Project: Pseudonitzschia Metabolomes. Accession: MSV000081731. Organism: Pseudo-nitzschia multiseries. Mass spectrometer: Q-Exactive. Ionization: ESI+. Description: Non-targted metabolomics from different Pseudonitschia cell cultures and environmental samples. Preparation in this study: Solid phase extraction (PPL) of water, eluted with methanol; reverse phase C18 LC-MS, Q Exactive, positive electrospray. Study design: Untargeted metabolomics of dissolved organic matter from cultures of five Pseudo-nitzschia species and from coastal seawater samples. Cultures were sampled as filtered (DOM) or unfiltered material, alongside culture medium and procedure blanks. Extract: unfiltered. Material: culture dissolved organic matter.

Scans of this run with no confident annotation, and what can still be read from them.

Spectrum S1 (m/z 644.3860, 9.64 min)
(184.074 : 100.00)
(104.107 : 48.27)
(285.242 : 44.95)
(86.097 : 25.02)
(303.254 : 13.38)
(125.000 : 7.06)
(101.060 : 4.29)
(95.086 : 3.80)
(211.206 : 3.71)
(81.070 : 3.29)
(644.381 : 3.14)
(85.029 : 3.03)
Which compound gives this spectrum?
By mass alone: 104.107 C5H14NO+, 86.097 C5H12N+.

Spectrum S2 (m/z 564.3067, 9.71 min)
(146.982 : 100.00) <C2H5NaO4P+>
(505.234 : 67.43) <C25H39NaO7P+ (loss of C3H9N)>
(86.097 : 35.96) <C5H12N+>
(381.241 : 31.13)
(564.301 : 22.30) <C28H48NNaO7P+ precursor>
(359.259 : 11.39) <C23H35O3+>
(91.054 : 7.66) <C7H7+>
(93.070 : 7.43) <C7H9+>
(81.070 : 6.95) <C6H9+>
(79.054 : 6.22) <C6H7+>
(119.086 : 6.12) <C9H11+>
(95.086 : 6.09) <C7H11+>
(104.107 : 5.86) <C5H14NO+>
(131.086 : 5.69) <C10H11+>
(105.070 : 5.19) <C8H9+>
(129.055 : 4.70) <C6H9O3+>
(184.073 : 4.60)
(117.070 : 3.84)
(107.086 : 3.74)
(145.101 : 3.43)
(121.101 : 3.14)
(133.102 : 3.06)
Annotation?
Likely the lipid LPC 20:5 (C28H48NO7P, [M+Na]+).

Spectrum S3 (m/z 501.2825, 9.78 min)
(117.055 : 100.00) <C5H9O3+>
(329.269 : 22.53) <C19H37O4+ (loss of C3H9O6P)>
(155.011 : 13.56) <C3H8O5P+>
(98.984 : 8.11) <H4O4P+>
(253.047 : 7.24) <C8H14O7P+>
(311.258 : 5.61) <C19H35O3+ (loss of C3H11O7P)>
(173.021 : 4.84) <C3H10O6P+>
(197.021 : 4.60) <C5H10O6P+>
Which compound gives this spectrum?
A weak lead: LPG 16:0;O, C22H45O10P, [M+H]+.

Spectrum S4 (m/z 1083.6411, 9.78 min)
(184.074 : 100.00) <C5H15NO4P+>
(104.107 : 96.29) <C5H14NO+>
(542.326 : 58.84)
(86.097 : 14.38) <C5H12N+>
(524.314 : 12.96)
(125.000 : 6.01) <C2H6O4P+>
Annotation?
Best ion formula, uncertain: C56H97N2O14P2+.

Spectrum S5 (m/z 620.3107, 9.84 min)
(285.221 : 100.00) <C20H29O+>
(267.211 : 99.66) <C20H27+>
(201.164 : 75.20) <C15H21+>
(131.086 : 74.07) <C10H11+>
(119.086 : 53.66) <C9H11+>
(133.101 : 51.03) <C10H13+>
(81.070 : 50.10) <C6H9+>
(145.101 : 48.80) <C11H13+>
(159.117 : 48.61) <C12H15+>
(173.133 : 48.02) <C13H17+>
(93.070 : 42.87) <C7H9+>
(121.101 : 42.04) <C9H13+>
(105.070 : 41.85) <C8H9+>
(187.149 : 39.99) <C14H19+>
(185.133 : 39.01) <C14H17+>
(147.117 : 37.30) <C11H15+>
(95.086 : 37.16) <C7H11+>
(91.054 : 36.94) <C7H7+>
(171.117 : 36.28) <C13H15+>
(377.270 : 36.01) <C23H37O4+>
(135.117 : 35.72) <C10H15+>
(117.070 : 34.57) <C9H9+>
(157.102 : 31.74) <C12H13+>
(211.149 : 30.49) <C16H19+>
(197.133 : 29.96) <C15H17+>
(79.054 : 29.61) <C6H7+>
(107.086 : 29.49) <C8H11+>
(175.148 : 29.05) <C13H19+>
Annotation?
Best ion formula, uncertain: C29H50NO11S+. This ion alone may not settle the call.

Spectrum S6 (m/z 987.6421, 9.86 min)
(184.074 : 100.00) <C5H15NO4P+>
(104.107 : 89.31) <C5H14NO+>
(494.325 : 78.61) <C24H49NO7P+>
(476.315 : 16.99) <C24H47NO6P+>
(86.097 : 15.20) <C5H12N+>
(125.000 : 5.41) <C2H6O4P+>
What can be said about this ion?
Best ion formula, uncertain: C48H97N2O14P2+. Class: Glycerophospholipids.

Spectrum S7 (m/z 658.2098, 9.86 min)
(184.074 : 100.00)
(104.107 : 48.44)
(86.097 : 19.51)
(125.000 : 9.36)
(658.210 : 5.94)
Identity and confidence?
By mass alone: 104.107 C5H14NO+, 86.097 C5H12N+.

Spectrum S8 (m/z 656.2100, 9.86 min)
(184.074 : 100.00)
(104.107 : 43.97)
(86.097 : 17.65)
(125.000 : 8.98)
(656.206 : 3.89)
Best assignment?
Ranked ion formulas (unconfirmed): C29H39NO14P+, score 0.61; C34H35NNaO11+, score 0.32. Under C29H39NO14P+: fragments: 184.074 C5H15NO4P+, 125.000 C2H6O4P+, 104.107 C5H14NO+, 86.097 C5H12N+.

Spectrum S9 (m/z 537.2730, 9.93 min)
(537.273 : 100.00) <C25H45O10S+ precursor>
(237.222 : 86.38) <C16H29O+>
(311.258 : 58.35) <C19H35O3+>
(109.029 : 52.00) <C6H5O2+>
(81.070 : 51.46) <C6H9+>
(121.101 : 48.66) <C9H13+>
(111.044 : 47.80) <C6H7O2+>
(135.117 : 45.39) <C10H15+>
(95.086 : 45.09) <C7H11+>
(127.039 : 42.48) <C6H7O3+>
(191.001 : 42.43) <C6H7O5S+>
(219.211 : 42.09) <C16H27+>
(85.029 : 30.74) <C4H5O2+>
(83.086 : 29.91) <C6H11+>
(97.101 : 26.49) <C7H13+>
(132.996 : 25.98) <C4H5O3S+>
(99.044 : 24.82) <C5H7O2+>
(123.117 : 24.10) <C9H15+>
(109.101 : 23.41) <C8H13+>
(149.133 : 22.60) <C11H17+>
(93.070 : 19.95) <C7H9+>
(447.347 : 17.43)
(107.086 : 16.30) <C8H11+>
(137.133 : 15.56) <C10H17+>
(81.034 : 13.29) <C5H5O+>
(97.028 : 13.01) <C5H5O2+>
(151.006 : 9.92) <C4H7O4S+>
(139.015 : 9.80)
Best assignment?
Best ion formula, uncertain: C25H45O10S+. This ion alone may not settle the call.

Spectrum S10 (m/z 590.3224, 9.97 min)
(531.249 : 100.00) <C27H41NaO7P+ (loss of C3H9N)>
(146.982 : 95.12) <C2H5NaO4P+>
(104.107 : 91.02) <C5H14NO+>
(86.097 : 50.83) <C5H12N+>
(407.256 : 37.08)
(590.321 : 25.81) <C30H50NNaO7P+ precursor>
(385.273 : 13.17)
(93.070 : 9.56) <C7H9+>
(79.055 : 9.06) <C6H7+>
(91.054 : 8.90) <C7H7+>
(184.074 : 7.53)
(81.070 : 6.40) <C6H9+>
(105.070 : 5.96) <C8H9+>
(95.086 : 5.84) <C7H11+>
(119.086 : 4.90) <C9H11+>
(107.085 : 4.61) <C8H11+>
(117.070 : 3.03)
Annotation?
A weak lead: LPC 22:6, C30H50NO7P, [M+Na]+.

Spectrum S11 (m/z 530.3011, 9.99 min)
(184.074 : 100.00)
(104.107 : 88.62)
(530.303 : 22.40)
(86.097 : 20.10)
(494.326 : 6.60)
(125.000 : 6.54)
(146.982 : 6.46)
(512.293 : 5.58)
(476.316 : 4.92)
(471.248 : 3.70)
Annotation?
By mass alone: 104.107 C5H14NO+, 86.097 C5H12N+.

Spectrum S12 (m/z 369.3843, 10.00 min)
(324.326 : 100.00) <C21H42NO+ (loss of C2H7N)>
(369.385 : 60.94) <C23H49N2O+ precursor>
Best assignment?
Tentatively Stearamidopropyl dimethylamine, CCCCCCCCCCCCCCCCCC(=O)NCCCN(C)C or a related isomer (C23H48N2O, [M+H]+). Class: Fatty Acyls.
Candidates for C23H48N2O [M+H]+, with the chance of each: Stearamidopropyl dimethylamine, CCCCCCCCCCCCCCCCCC(=O)NCCCN(C)C (0.48); something else (0.52)

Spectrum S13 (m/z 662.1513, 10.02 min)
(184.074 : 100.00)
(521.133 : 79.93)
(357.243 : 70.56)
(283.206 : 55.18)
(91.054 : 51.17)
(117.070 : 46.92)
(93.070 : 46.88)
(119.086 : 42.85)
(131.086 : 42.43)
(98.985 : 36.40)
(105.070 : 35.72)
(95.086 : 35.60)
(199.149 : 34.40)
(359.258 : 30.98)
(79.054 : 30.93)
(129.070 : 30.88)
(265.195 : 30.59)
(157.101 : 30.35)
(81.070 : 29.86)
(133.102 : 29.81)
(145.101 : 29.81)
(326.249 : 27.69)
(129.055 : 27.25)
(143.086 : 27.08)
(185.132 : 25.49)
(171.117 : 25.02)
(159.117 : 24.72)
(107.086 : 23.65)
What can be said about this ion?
Mass differences fit C2H8NO4P to 521.133. By mass alone: 171.117 C13H15+, 159.117 C12H15+, 157.101 C12H13+, 145.101 C11H13+, 143.086 C11H11+, 133.102 C10H13+, 131.086 C10H11+, 129.070 C10H9+, 129.055 C6H9O3+, 119.086 C9H11+, 117.070 C9H9+, 107.086 C8H11+, 105.070 C8H9+, 95.086 C7H11+, 93.070 C7H9+, 91.054 C7H7+, 81.070 C6H9+, 79.054 C6H7+.

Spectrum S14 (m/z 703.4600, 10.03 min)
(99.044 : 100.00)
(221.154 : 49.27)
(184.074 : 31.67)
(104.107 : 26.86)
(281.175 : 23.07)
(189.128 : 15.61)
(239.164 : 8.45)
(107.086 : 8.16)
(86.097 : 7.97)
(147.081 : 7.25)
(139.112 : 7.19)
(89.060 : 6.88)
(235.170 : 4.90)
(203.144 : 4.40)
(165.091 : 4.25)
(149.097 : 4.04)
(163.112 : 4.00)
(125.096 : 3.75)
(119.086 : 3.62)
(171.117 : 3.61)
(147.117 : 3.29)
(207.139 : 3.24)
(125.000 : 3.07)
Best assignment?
By mass alone: 139.112 C9H15O+, 107.086 C8H11+, 104.107 C5H14NO+, 99.044 C5H7O2+, 89.060 C4H9O2+, 86.097 C5H12N+.

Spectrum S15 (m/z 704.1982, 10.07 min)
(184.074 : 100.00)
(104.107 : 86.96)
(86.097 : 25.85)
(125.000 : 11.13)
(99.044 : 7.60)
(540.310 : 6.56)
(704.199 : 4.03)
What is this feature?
By mass alone: 104.107 C5H14NO+, 99.044 C5H7O2+, 86.097 C5H12N+.

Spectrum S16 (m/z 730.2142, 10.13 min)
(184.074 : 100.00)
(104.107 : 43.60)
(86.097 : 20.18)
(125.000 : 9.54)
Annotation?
By mass alone: 104.107 C5H14NO+, 86.097 C5H12N+.

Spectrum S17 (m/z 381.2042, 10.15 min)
(381.203 : 100.00) <C22H30NaO4+ precursor>
(281.190 : 23.85) <C20H25O+ (loss of C2H5NaO3)>
(145.043 : 22.95)
(321.183 : 14.61) <C20H26NaO2+ (loss of C2H4O2)>
(129.048 : 13.96)
(109.101 : 7.50) <C8H13+>
(363.320 : 7.30)
(345.206 : 6.63) <C21H29O4+ (loss of CHNa)>
(123.081 : 5.42) <C8H11O+>
(119.086 : 5.42) <C9H11+>
(121.102 : 4.93) <C9H13+>
(95.086 : 4.68) <C7H11+>
(363.196 : 4.64)
(107.086 : 4.37) <C8H11+>
(133.101 : 4.22) <C10H13+>
(173.133 : 4.19) <C13H17+>
(109.065 : 4.10) <C7H9O+>
(349.236 : 3.73)
(81.070 : 3.70) <C6H9+>
(131.085 : 3.56) <C10H11+>
(105.071 : 3.22) <C8H9+>
(95.049 : 2.42) <C6H7O+>
(93.070 : 2.33) <C7H9+>
(159.117 : 2.29) <C12H15+>
(145.101 : 2.27) <C11H13+>
(137.096 : 2.15) <C9H13O+>
(161.133 : 2.13) <C12H17+>
(303.172 : 2.10) <C20H24NaO+ (loss of C2H6O3)>
What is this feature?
Best ion formula, uncertain: C22H30NaO4+. This scan alone may not settle the call.

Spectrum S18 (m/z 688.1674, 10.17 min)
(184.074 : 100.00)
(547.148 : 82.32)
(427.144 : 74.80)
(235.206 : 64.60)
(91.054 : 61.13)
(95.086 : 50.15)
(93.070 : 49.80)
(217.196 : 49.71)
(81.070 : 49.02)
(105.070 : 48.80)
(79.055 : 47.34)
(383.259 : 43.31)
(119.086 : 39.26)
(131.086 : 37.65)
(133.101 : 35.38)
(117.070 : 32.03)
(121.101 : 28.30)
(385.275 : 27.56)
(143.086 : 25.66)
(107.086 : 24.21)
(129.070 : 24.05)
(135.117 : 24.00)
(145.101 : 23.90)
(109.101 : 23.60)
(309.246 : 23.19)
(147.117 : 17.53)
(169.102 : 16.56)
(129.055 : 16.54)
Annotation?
Mass differences fit C2H8NO4P to 547.148. By mass alone: 169.102 C13H13+, 147.117 C11H15+, 145.101 C11H13+, 143.086 C11H11+, 135.117 C10H15+, 133.101 C10H13+, 131.086 C10H11+, 129.070 C10H9+, 129.055 C6H9O3+, 121.101 C9H13+, 119.086 C9H11+, 117.070 C9H9+, 109.101 C8H13+, 107.086 C8H11+, 105.070 C8H9+, 95.086 C7H11+, 93.070 C7H9+, 91.054 C7H7+, 81.070 C6H9+, 79.055 C6H7+. Ranked ion formulas (unconfirmed): C35H30NO14+, score 0.44.

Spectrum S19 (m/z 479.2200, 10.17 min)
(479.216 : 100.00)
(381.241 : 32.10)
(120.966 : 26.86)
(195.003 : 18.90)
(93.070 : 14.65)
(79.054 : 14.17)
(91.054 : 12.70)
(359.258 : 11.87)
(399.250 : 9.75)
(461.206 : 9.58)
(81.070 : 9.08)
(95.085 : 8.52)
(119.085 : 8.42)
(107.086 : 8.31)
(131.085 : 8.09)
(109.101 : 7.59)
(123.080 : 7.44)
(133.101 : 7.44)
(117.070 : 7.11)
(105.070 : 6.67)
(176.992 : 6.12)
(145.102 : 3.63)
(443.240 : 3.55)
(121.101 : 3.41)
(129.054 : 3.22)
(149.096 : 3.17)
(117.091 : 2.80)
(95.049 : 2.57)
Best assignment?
By mass alone: 149.096 C10H13O+, 145.102 C11H13+, 133.101 C10H13+, 131.085 C10H11+, 123.080 C8H11O+, 121.101 C9H13+, 119.085 C9H11+, 117.091 C6H13O2+, 117.070 C9H9+, 109.101 C8H13+, 107.086 C8H11+, 105.070 C8H9+, 95.085 C7H11+, 93.070 C7H9+, 91.054 C7H7+, 81.070 C6H9+, 79.054 C6H7+.
